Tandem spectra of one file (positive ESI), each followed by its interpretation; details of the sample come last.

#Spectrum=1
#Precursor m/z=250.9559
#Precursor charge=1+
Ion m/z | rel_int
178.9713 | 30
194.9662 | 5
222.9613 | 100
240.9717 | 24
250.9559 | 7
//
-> Likely inorganic or metal-containing ion. Estimated probability 0.80. tR 2.8 min.

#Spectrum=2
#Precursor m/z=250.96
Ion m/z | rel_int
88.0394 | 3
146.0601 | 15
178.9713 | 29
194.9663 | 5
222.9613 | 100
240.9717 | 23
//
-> Likely inorganic or metal-containing ion. Estimated probability 0.80. tR 2.4 min.

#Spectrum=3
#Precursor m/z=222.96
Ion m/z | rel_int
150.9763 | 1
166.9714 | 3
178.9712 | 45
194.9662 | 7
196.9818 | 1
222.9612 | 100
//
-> Likely inorganic or metal-containing ion. Estimated probability 0.80. tR 2.5 min.

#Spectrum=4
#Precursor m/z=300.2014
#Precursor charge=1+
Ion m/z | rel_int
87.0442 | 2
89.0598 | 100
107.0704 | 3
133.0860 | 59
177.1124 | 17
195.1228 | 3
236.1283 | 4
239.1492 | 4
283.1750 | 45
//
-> By mass alone: 89.0598 C4H9O2+. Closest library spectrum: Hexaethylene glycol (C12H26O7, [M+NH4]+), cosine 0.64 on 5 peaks; too weak to name it. tR 2.8 min.

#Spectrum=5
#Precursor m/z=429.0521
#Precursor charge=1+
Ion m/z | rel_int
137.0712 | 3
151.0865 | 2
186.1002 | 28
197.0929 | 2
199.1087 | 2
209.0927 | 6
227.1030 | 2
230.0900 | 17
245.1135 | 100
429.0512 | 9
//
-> No annotation. tR 2.5 min.

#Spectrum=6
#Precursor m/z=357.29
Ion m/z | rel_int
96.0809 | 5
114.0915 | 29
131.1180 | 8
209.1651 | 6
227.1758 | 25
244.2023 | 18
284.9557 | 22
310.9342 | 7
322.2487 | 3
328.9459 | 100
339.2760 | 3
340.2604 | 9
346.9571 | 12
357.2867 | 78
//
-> By mass alone: 131.1180 C6H15N2O+, 114.0915 C6H12NO+, 96.0809 C6H10N+. tR 2.6 min.

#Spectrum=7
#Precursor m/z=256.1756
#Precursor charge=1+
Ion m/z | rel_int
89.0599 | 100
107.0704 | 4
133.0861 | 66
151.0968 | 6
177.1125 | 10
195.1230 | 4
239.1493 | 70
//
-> By mass alone: 151.0968 C6H15O4+. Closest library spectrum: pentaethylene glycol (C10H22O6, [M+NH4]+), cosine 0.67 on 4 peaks; too weak to name it. tR 2.4 min.

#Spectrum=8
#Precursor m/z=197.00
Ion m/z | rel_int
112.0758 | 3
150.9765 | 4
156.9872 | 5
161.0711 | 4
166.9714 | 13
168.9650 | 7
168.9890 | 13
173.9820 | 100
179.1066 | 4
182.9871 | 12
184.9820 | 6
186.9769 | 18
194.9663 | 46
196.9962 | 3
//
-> Likely inorganic or metal-containing ion. Estimated probability 0.80. tR 2.6 min.

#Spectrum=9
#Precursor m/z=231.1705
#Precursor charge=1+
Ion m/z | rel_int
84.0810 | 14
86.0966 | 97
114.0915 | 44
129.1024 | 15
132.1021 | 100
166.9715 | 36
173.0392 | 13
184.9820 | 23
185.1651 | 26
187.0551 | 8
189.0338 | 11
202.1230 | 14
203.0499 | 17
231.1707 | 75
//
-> By mass alone: 132.1021 C6H14NO2+, 129.1024 C6H13N2O+, 114.0915 C6H12NO+, 86.0966 C5H12N+, 84.0810 C5H10N+. tR 2.6 min.

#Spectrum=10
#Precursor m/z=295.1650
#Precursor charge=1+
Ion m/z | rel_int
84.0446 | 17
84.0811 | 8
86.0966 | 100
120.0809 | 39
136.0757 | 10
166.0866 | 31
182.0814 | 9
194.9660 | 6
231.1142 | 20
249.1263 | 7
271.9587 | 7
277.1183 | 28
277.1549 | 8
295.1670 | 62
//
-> By mass alone: 136.0757 C8H10NO+, 120.0809 C8H10N+, 86.0966 C5H12N+, 84.0811 C5H10N+, 84.0446 C4H6NO+. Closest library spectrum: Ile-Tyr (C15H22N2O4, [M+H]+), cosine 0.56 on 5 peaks; too weak to name it. tR 2.7 min.

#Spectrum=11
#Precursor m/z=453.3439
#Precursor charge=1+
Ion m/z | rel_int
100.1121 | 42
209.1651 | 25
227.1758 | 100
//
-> The ion at 227.1758 would be the monomer if this is a proton-bound dimer. By mass alone: 100.1121 C6H14N+. tR 2.8 min.

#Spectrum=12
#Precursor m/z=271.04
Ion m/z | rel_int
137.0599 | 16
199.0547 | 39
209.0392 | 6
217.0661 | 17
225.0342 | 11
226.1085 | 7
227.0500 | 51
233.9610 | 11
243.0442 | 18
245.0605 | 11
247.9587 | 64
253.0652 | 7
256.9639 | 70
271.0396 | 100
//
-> No annotation. tR 2.7 min.

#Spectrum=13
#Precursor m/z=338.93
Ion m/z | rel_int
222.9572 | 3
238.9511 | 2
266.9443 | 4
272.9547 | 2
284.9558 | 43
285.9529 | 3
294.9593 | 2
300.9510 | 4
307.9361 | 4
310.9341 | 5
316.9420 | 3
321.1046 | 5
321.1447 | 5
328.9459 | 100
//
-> Likely inorganic or metal-containing ion. Estimated probability 0.80. tR 2.6 min.

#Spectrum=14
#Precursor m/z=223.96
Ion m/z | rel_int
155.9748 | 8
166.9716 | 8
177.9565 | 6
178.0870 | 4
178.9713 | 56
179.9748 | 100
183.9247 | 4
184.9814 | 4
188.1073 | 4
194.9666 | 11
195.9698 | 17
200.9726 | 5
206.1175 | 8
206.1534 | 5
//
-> Likely inorganic or metal-containing ion. Estimated probability 0.80. tR 2.7 min.

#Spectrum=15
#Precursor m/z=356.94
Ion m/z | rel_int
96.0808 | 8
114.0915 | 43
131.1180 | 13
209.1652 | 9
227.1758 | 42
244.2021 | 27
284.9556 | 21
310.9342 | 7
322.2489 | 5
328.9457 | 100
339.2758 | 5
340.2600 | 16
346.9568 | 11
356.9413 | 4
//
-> Likely inorganic or metal-containing ion. A better scan would help confirm this. Estimated probability 0.78. tR 2.6 min.

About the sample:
Organism listed for the study: Pseudonitzschia
Acquired on: Q-Exactive
Material: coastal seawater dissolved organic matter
Setting: coastal seawater site
Extract: unfiltered
Dataset: Pseudonitzschia Metabolomes
Accession: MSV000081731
